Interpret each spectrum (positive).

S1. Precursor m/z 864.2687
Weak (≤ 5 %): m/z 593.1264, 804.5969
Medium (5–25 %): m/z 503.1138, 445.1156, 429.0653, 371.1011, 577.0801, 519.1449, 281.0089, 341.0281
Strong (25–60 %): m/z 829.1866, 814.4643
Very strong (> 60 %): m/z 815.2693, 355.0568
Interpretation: Likely siloxane background ion. This scan alone may not settle the call. (p = 0.93). Observed at 18.7 min.

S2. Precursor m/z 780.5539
Weak (≤ 5 %): m/z 441.2399
Medium (5–25 %): m/z 780.5553 [C42H80NNaO8P+ (precursor)], 465.2396 [C23H39NaO6P+]
Strong (25–60 %): m/z 575.5061 [C37H67O4+], 721.4813 [C39H71NaO8P+ loss of C3H9N]
Very strong (> 60 %): m/z 597.4882, 146.9824 [C2H5NaO4P+]
Interpretation: C42H80NNaO8P+; most likely C42H80NO8P as [M+Na]+. No structure assigned. Likely class: Glycerophospholipids. (p = 0.83). Observed at 18.8 min.

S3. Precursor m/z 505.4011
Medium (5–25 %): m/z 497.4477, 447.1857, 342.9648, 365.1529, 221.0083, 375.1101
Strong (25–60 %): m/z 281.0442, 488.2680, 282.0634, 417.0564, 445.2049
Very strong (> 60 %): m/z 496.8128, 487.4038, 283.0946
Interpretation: Ion formula probably C30H53N2O4+. This scan alone may not settle the call. Some main peaks are unassigned, so the spectrum may be mixed. Observed at 18.8 min.

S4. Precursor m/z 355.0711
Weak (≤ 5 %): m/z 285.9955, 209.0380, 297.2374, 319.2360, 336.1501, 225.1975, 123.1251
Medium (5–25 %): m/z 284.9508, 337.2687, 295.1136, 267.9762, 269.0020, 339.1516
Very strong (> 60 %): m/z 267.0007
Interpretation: Likely siloxane background ion. This scan alone may not settle the call. (p = 0.93). Observed at 18.9 min.

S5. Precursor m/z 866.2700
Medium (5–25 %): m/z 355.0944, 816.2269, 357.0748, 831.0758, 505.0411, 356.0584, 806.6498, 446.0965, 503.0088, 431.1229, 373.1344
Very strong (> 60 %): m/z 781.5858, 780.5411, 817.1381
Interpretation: Likely siloxane background ion. This scan alone may not settle the call. (p = 0.93). Observed at 18.9 min.

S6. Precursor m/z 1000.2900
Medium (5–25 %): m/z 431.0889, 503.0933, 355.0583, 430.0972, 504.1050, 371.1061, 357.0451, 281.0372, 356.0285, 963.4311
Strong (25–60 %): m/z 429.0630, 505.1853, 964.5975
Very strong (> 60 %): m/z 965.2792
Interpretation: Likely siloxane background ion. This scan alone may not settle the call. (p = 0.93). Observed at 19.0 min.

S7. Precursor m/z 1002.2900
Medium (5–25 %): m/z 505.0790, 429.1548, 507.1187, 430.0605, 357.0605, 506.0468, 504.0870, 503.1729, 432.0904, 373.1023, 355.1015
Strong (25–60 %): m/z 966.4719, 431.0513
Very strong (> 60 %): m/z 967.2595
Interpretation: Likely siloxane background ion. This scan alone may not settle the call. (p = 0.93). Observed at 19.0 min.

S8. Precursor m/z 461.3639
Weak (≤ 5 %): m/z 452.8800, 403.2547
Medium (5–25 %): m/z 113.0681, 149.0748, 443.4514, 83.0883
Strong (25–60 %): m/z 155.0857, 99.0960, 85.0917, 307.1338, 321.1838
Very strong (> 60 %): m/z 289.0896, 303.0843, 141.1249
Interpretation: Ion formula C29H49O4+; adduct and structure open. This scan alone may not settle the call. Some main peaks are unassigned, so the spectrum may be mixed. Observed at 19.1 min.

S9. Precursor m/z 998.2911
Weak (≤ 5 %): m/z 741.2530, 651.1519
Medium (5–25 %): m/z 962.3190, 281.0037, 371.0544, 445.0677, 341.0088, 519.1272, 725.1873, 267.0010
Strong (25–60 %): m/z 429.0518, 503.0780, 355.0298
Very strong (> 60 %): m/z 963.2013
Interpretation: Likely siloxane background ion. This scan alone may not settle the call. (p = 0.93). Observed at 19.1 min.

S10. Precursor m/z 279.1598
Weak (≤ 5 %): m/z 279.1567 [C16H23O4+ (precursor)]
Very strong (> 60 %): m/z 149.0239 [C8H5O3+]
Interpretation: [M+H]+ of C16H22O4; a weak lead is Dibutyl phthalate, CCCCOC(=O)c1ccccc1C(=O)OCCCC or something close to it. Likely class: Benzene and substituted derivatives. (p = 0.52). Observed at 19.3 min.
Structure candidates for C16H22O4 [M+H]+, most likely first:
  Dibutyl phthalate, CCCCOC(=O)c1ccccc1C(=O)OCCCC: 0.52
  Octyl hydrogen phthalate, CCCCCCCCOC(=O)c1ccccc1C(=O)O: 0.05
  Diisobutyl phthalate, CC(C)COC(=O)c1ccccc1C(=O)OCC(C)C: 0.04
  none of these: 0.39

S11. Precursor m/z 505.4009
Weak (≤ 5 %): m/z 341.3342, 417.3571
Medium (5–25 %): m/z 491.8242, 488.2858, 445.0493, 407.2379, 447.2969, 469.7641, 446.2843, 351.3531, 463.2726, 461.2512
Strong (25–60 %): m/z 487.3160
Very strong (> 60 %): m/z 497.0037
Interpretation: Ion formula probably C30H53N2O4+. This scan alone may not settle the call. Observed at 19.4 min.

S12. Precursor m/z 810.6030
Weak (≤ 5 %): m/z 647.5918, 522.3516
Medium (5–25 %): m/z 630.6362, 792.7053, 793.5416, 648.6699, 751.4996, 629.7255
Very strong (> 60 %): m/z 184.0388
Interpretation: Ion formula probably C46H85NO8P+. Observed at 19.6 min.

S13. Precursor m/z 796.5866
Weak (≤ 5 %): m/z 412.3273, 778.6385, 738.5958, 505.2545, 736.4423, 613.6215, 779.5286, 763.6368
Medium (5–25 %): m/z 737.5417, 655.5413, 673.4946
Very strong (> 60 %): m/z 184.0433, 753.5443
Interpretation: Ion formula C45H83NO8P+; adduct and structure open. This scan alone may not settle the call. Observed at 19.6 min.

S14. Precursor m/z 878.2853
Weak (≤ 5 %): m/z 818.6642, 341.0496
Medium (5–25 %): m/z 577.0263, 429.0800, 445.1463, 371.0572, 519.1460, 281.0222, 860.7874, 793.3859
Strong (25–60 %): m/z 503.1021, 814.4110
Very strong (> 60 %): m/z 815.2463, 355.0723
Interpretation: Likely siloxane background ion. This scan alone may not settle the call. (p = 0.93). Observed at 19.7 min.

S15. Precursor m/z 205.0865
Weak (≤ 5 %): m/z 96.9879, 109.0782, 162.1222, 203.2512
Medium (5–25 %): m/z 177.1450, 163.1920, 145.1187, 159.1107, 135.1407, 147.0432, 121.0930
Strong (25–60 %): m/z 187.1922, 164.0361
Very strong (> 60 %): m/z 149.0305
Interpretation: Ion formula probably C12H13O3+. This scan alone may not settle the call. Some main peaks are unassigned, so the spectrum may be mixed. Observed at 19.8 min.

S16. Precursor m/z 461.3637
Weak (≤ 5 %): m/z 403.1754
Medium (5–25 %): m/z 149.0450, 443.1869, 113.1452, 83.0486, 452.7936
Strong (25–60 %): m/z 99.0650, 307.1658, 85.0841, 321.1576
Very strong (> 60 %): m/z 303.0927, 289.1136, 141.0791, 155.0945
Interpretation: Ion formula C29H49O4+; adduct and structure open. This scan alone may not settle the call. Some main peaks are unassigned, so the spectrum may be mixed. Observed at 19.8 min.

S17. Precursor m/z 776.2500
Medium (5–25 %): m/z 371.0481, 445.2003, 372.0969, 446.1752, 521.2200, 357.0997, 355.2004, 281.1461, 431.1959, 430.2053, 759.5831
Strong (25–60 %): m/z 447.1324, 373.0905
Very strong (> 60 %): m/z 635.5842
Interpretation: Likely siloxane background ion. This scan alone may not settle the call. (p = 0.93). Observed at 19.8 min.

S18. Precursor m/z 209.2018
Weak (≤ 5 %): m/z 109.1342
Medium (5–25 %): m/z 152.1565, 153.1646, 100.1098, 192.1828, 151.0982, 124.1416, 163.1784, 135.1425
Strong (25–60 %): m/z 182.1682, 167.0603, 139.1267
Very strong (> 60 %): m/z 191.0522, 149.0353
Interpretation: Ion formula C13H25N2+; adduct and structure open. This scan alone may not settle the call. Some main peaks are unassigned, so the spectrum may be mixed. Observed at 19.8 min.

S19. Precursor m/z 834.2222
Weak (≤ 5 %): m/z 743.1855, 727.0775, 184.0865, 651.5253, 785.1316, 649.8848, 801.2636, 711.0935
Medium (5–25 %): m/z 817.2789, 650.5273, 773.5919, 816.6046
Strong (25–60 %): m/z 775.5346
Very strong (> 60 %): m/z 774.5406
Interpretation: Likely siloxane background ion. This scan alone may not settle the call. (p = 0.93). Observed at 19.9 min.

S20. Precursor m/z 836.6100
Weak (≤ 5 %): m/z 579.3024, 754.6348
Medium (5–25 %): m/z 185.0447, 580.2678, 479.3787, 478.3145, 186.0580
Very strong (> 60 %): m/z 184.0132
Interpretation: Ion formula probably C44H86NO13+. This scan alone may not settle the call. Some main peaks are unassigned, so the spectrum may be mixed. Observed at 20.1 min.

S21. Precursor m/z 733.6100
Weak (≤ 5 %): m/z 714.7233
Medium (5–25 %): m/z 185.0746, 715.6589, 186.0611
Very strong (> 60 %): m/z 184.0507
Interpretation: Ion formula probably C42H86O7P+. This scan alone may not settle the call. (p = 0.71). Observed at 20.2 min.

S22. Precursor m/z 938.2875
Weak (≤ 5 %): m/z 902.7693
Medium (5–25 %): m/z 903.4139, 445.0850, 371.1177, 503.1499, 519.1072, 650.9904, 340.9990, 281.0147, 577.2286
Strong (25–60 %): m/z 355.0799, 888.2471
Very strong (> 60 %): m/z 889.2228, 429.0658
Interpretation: Likely siloxane background ion. This scan alone may not settle the call. (p = 0.93). Observed at 20.2 min.

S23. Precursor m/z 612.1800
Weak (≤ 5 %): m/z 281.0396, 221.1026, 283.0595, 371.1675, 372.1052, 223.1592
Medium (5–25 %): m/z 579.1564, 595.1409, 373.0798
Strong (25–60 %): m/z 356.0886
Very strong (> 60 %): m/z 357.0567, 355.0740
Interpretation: Unknown. Observed at 20.3 min.

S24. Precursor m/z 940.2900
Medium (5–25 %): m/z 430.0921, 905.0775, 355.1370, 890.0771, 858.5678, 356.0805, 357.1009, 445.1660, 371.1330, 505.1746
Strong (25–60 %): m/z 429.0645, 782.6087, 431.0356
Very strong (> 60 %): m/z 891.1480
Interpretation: Likely siloxane background ion. This scan alone may not settle the call. (p = 0.89). Observed at 20.4 min.

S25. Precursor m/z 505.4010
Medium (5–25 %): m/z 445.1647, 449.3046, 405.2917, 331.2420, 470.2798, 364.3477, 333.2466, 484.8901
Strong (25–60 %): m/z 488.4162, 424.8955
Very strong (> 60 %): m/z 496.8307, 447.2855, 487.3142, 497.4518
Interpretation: Ion formula probably C30H53N2O4+. This scan alone may not settle the call. Some main peaks are unassigned, so the spectrum may be mixed. Observed at 20.6 min.

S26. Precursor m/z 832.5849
Weak (≤ 5 %): m/z 832.5840 [C46H84NNaO8P+ (precursor)]
Medium (5–25 %): m/z 627.5372, 773.5118 [C43H75NaO8P+ loss of C3H9N], 341.3061 [C21H41O3+], 489.2399 [C25H39NaO6P+]
Strong (25–60 %): m/z 146.9824 [C2H5NaO4P+]
Very strong (> 60 %): m/z 649.5181
Interpretation: Tentatively the lipid PC 38:4 (C46H84NO8P, [M+Na]+). (p = 0.50). Observed at 20.6 min.

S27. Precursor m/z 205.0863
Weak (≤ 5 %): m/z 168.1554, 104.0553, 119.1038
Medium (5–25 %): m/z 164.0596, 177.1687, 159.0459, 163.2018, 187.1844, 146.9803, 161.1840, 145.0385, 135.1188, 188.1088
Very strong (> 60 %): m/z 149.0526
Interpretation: Ion formula probably C12H13O3+. This scan alone may not settle the call. Some main peaks are unassigned, so the spectrum may be mixed. Observed at 20.7 min.

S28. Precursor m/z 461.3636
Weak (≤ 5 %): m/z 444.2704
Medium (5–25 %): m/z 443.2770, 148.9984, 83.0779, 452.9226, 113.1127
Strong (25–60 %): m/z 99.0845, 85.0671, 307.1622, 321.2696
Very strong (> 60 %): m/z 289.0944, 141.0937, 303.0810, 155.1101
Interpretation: Ion formula C29H49O4+; adduct and structure open. This scan alone may not settle the call. Some main peaks are unassigned, so the spectrum may be mixed. Observed at 20.9 min.

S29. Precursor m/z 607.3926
Weak (≤ 5 %): m/z 383.1425, 607.3951 [C38H56O4P+ (precursor)]
Medium (5–25 %): m/z 439.2054 [C26H32O4P+]
Strong (25–60 %): m/z 551.3308 [C34H48O4P+ loss of C4H8]
Very strong (> 60 %): m/z 495.2682 [C30H40O4P+]
Interpretation: C38H56O4P+; most likely C38H55O4P as [M+H]+. No structure assigned. Likely class: Organic phosphoric acids and derivatives. (p = 0.88). Observed at 21.0 min.
Structure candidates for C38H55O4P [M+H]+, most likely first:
  CC(C)(C)c1ccc(OP(=O)(Oc2ccc(C(C)(C)C)cc2C(C)(C)C)Oc2ccc(C(C)(C)C)cc2C(C)(C)C)cc1 (in silico): 0.16
  (2-tert-butylphenyl) bis(2,4-ditert-butylphenyl) phosphate, CC(C)(C)c1ccc(OP(=O)(Oc2ccccc2C(C)(C)C)Oc2ccc(C(C)(C)C)cc2C(C)(C)C)c(C(C)(C)C)c1: 0.04
  none of these: 0.80

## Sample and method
Acquired on: LTQ Velos ETD
Run type: pooled QC
Method: lipidomics LC-MS/MS positive mode
Dataset: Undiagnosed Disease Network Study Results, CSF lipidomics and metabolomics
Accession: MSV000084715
